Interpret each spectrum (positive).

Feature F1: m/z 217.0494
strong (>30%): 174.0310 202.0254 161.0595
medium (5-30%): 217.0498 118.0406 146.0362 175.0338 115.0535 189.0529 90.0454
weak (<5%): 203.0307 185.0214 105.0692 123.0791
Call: Likely Bergapten, COc1c2ccoc2cc2oc(=O)ccc12 or a close isomer (C12H8O4, [M+H]+). Class: Coumarins and derivatives. Confidence 0.72. Retention time: 4.9 min.
Structure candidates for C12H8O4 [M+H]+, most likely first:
- Bergapten, COc1c2ccoc2cc2oc(=O)ccc12 (45%)
- methoxsalen, COc1c2occc2cc2ccc(=O)oc12 (6%)
- 4-methoxyfuro[2,3-f]chromen-7-one, COc1cc2oc(=O)ccc2c2occc12 (6%)
- something else (43%)
Assigned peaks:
- 217.0498 C12H9O4+ (precursor)
- 202.0254 C11H6O4+•
- 174.0310 C10H6O3+•
- 161.0595 C10H9O2+ (loss of C2O2)
- 146.0362 C9H6O2+•
- 118.0406 C8H6O+•
- 115.0535 C9H7+ (loss of C3H2O4)

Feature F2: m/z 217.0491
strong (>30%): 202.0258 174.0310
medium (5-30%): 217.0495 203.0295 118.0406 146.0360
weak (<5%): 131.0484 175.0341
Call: Likely Bergapten, COc1c2ccoc2cc2oc(=O)ccc12 or a close isomer (C12H8O4, [M+H]+). Class: Coumarins and derivatives. Confidence 0.75. Retention time: 5.2 min.
Structure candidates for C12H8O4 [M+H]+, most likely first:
- Bergapten, COc1c2ccoc2cc2oc(=O)ccc12 (46%)
- methoxsalen, COc1c2occc2cc2ccc(=O)oc12 (6%)
- 4-methoxyfuro[2,3-f]chromen-7-one, COc1cc2oc(=O)ccc2c2occc12 (6%)
- something else (42%)
Assigned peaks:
- 217.0495 C12H9O4+ (precursor)
- 202.0258 C11H6O4+•
- 174.0310 C10H6O3+•

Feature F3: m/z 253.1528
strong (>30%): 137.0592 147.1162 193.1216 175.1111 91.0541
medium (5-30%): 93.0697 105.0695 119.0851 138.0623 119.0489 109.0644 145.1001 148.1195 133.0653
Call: Low-mass fragments fit 147.1162 C11H15+, 145.1001 C11H13+, 119.0851 C9H11+, 109.0644 C7H9O+, 105.0695 C8H9+, 93.0697 C7H9+, 91.0541 C7H7+. Often a marker: 91.0541 (benzyl or tropylium); isomers are possible. No confident formula. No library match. Retention time: 6.0 min.

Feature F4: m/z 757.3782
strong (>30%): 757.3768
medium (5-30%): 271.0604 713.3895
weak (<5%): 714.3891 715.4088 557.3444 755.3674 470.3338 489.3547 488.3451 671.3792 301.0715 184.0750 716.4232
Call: Best ion formula, uncertain: C39H58NaO13+. Another ion of the same compound would help confirm this. Retention time: 5.0 min.

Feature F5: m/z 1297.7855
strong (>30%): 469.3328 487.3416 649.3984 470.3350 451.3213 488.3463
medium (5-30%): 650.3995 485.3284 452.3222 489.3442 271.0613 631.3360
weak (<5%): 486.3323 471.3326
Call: Best ion formula, uncertain: C72H113O20+. Another ion of the same compound would help confirm this. Retention time: 4.8 min.

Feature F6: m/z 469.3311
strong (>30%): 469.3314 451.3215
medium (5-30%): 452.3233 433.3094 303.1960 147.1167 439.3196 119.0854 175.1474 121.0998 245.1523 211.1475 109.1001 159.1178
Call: Ion formula C30H45O4+; adduct and structure open. Retention time: 4.8 min.

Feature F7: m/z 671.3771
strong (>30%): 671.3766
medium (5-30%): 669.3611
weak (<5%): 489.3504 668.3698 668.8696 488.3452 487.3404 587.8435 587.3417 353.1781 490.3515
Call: C36H56NaO10+; most likely C36H56O10 as [M+Na]+. No structure assigned. Retention time: 4.9 min.

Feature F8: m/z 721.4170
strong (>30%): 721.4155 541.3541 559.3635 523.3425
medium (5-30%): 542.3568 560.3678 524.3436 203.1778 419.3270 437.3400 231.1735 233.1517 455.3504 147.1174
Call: Neutral losses: C6H10O5 to 559.3635, C6H12O6 to 541.3541. No confident formula. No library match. Retention time: 5.4 min.

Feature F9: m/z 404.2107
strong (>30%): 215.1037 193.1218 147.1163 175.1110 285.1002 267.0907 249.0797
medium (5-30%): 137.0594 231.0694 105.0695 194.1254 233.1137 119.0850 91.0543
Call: Low-mass fragments fit 147.1163 C11H15+, 119.0850 C9H11+, 105.0695 C8H9+, 91.0543 C7H7+. No confident formula. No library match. Retention time: 5.9 min.

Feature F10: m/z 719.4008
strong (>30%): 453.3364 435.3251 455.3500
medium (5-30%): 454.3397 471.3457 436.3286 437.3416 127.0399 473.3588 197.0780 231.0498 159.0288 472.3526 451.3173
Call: Best ion formula, uncertain: C39H59O12+. Confidence 0.81. Retention time: 5.6 min.
Assigned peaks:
- 473.3588 C30H49O4+
- 471.3457 C30H47O4+
- 455.3500 C30H47O3+
- 453.3364 C30H45O3+
- 451.3173 C30H43O3+
- 437.3416 C30H45O2+
- 435.3251 C30H43O2+
- 231.0498 C9H11O7+
- 159.0288 C6H7O5+

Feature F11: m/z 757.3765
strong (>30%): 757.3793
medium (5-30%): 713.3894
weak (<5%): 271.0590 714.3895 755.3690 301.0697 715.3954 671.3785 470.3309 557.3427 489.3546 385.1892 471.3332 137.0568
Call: No confident formula. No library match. Retention time: 5.0 min.

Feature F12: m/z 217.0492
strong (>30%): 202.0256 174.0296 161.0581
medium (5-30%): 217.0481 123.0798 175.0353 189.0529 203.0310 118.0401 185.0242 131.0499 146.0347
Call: Tentatively Bergapten, COc1c2ccoc2cc2oc(=O)ccc12 or a related isomer (C12H8O4, [M+H]+). This spectrum alone may not be enough to confirm it. Confidence 0.51. Retention time: 4.9 min.
Structure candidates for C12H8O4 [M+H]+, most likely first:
- Bergapten, COc1c2ccoc2cc2oc(=O)ccc12 (33%)
- methoxsalen, COc1c2occc2cc2ccc(=O)oc12 (4%)
- 4-methoxyfuro[2,3-f]chromen-7-one, COc1cc2oc(=O)ccc2c2occc12 (4%)
- something else (59%)
Assigned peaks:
- 217.0481 C12H9O4+ (precursor)
- 202.0256 C11H6O4+•
- 174.0296 C10H6O3+•

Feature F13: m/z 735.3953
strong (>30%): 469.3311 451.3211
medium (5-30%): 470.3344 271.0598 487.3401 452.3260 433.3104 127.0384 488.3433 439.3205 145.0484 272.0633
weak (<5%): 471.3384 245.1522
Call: C39H59O13+; most likely C39H58O13 as [M+H]+. No structure assigned. Confidence 0.89. Retention time: 5.0 min.
Structure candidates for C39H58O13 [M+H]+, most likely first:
- CC1(C(=O)O)CCC2(C)CCC3(C)C(=CC(=O)C4C5(C)CCC(OC6OC(COC(=O)CC(=O)O)C(O)C(O)C6O)C(C)(CO)C5CCC43C)C2C1 (in silico) (14%)
- something else (86%)
Assigned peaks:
- 487.3401 C30H47O5+
- 469.3311 C30H45O4+
- 451.3211 C30H43O3+
- 439.3205 C29H43O3+
- 433.3104 C30H41O2+
- 271.0598 C15H11O5+
- 245.1522 C16H21O2+
- 145.0484 C6H9O4+
- 127.0384 C6H7O3+

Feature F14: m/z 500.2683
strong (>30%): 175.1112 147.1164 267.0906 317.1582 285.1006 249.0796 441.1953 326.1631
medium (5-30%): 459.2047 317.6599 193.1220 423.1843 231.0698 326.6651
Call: Neutral losses: C3H9N to 441.1953. Low-mass fragments fit 147.1164 C11H15+. No confident formula. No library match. Retention time: 5.9 min.

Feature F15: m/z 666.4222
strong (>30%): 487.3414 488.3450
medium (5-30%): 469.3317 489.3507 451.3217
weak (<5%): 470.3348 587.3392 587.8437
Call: Best ion formula, uncertain: C36H60NO10+. Another ion of the same compound would help confirm this. Confidence 0.77. Retention time: 4.9 min.
Assigned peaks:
- 487.3414 C30H47O5+ (loss of C6H13NO5)

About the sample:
Organism listed for the study: Homo sapiens
Instrument: maXis
Sample metadata: method: C18 RP-UHPLC, positive polarity, Bruker maXis Impact; extract: ethanol; material: celery
Project: CIAO C18-LC-MS/MS Positive Polarity
